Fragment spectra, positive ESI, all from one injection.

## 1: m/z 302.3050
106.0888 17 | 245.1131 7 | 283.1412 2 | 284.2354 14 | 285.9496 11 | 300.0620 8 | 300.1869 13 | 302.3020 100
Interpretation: Tentative composition C18H40NO2+. It comes off at 5.3 min.

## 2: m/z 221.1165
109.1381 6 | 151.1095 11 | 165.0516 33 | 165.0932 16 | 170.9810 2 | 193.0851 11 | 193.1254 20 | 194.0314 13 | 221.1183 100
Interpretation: The ion is C13H17O3+. A better scan would help confirm this. It comes off at 5.7 min.

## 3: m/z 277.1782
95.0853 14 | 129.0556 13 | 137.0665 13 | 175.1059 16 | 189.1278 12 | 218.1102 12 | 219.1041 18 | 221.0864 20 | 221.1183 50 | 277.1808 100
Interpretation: The ion is C17H25O3+. A better scan would help confirm this. It comes off at 5.7 min.

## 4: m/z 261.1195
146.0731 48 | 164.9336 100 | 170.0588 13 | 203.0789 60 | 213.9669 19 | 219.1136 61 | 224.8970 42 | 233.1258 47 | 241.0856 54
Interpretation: Neutral losses: CO to 233.1258, C3H9NO2 to 170.0588. It comes off at 5.5 min.

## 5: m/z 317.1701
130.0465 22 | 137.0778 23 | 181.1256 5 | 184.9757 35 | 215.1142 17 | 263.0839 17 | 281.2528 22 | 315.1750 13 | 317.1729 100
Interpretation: The ion is C17H26NaO4+. This ion alone may not settle the call. It comes off at 5.1 min.

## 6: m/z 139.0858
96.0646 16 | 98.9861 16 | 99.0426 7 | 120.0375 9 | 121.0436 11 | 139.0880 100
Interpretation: Tentative composition C7H11N2O+. It comes off at 5.4 min.

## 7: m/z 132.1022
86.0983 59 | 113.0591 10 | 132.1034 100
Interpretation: The ion is C6H14NO2+. A better scan would help confirm this. It comes off at 5.3 min.

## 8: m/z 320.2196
94.9830 4 | 106.0507 4 | 120.0767 20 | 133.0997 5 = C10H13+ loss of C9H17NO3 | 149.0554 10 | 166.0861 100 = C9H12NO2+ loss of C10H18O | 167.0906 8 | 242.1174 4 | 274.1901 5 | 320.2225 21 = precursor
Interpretation: [M+H]+ of C19H29NO3; best candidate, uncertain: Phe-C10:0, CCCCCCCCCC(=O)NC(Cc1ccccc1)C(=O)O. Likely class: Carboxylic acids and derivatives. Estimated probability 0.62. It comes off at 5.7 min.
Possible structures for C19H29NO3 [M+H]+ (probability): Phe-C10:0, CCCCCCCCCC(=O)NC(Cc1ccccc1)C(=O)O 0.62 | other 0.38

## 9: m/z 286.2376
86.0979 20 = C5H12N+ | 87.1047 14 | 132.1035 100 = C6H14NO2+ loss of C10H18O | 133.1092 18 | 135.0865 11 | 227.0028 11 | 240.1775 16 | 240.2203 19 | 242.2374 14 | 286.2391 57 = precursor
Interpretation: [M+H]+ of C16H31NO3; a weak lead is Leu-C10:0, CCCCCCCCCC(=O)NC(CC(C)C)C(=O)O or something close to it. Likely class: Carboxylic acids and derivatives. Estimated probability 0.52. It comes off at 5.7 min.
Possible structures for C16H31NO3 [M+H]+ (probability): Leu-C10:0, CCCCCCCCCC(=O)NC(CC(C)C)C(=O)O 0.52 | 2-(decanoylamino)hexanoic acid, CCCCCCCCCC(=O)NC(CCCC)C(=O)O 0.12 | other 0.36

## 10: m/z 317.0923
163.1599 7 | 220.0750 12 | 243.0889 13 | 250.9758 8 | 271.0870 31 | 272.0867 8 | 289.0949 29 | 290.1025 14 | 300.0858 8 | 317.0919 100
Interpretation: The ion is C19H13N2O3+. A better scan would help confirm this. It comes off at 5.1 min.

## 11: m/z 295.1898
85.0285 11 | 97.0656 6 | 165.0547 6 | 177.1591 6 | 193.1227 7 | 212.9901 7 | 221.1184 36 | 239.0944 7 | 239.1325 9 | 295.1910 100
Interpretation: Ion C17H27O4+, likely [M+H]+ of C17H26O4; structure open. It comes off at 5.1 min.

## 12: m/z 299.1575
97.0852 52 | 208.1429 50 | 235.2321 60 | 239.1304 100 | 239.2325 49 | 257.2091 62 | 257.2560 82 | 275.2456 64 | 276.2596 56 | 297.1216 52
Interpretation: Tentative composition C17H24NaO3+. This ion alone may not settle the call. It comes off at 5.7 min.

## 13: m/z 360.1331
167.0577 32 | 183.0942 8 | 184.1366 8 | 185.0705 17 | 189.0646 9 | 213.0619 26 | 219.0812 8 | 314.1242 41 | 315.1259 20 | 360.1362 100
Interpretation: The ion is C21H18N3O3+. A better scan would help confirm this. It comes off at 5.3 min.

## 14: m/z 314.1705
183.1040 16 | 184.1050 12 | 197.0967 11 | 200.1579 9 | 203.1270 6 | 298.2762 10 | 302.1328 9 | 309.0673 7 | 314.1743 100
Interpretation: The ion is C17H25NNaO3+. This ion alone may not settle the call. It comes off at 5.1 min.

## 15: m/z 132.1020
86.0957 27 = C5H12N+ loss of CH2O2 | 87.0988 9 | 132.1028 100 = precursor
Interpretation: Ion C6H14NO2+, likely [M+H]+ of C6H13NO2; structure open. Likely class: Carboxylic acids and derivatives. A better scan would help confirm this. Estimated probability 0.90. It comes off at 5.3 min.
Possible structures for C6H13NO2 [M+H]+ (probability): Leucine, CC(C)CC(N)C(=O)O 0.45 | Isoleucine, CCC(C)C(N)C(=O)O 0.07 | other 0.48

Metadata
Sample origin: Staphylococcus epidermidis
Acquired on: maXis
Material: bacterial culture supernatant extract
Medium: Tryptic Soy Broth
Extract: methanol
Setting: healthy human skin isolate
Dataset: Staphylococcus healthy skin isolates
MassIVE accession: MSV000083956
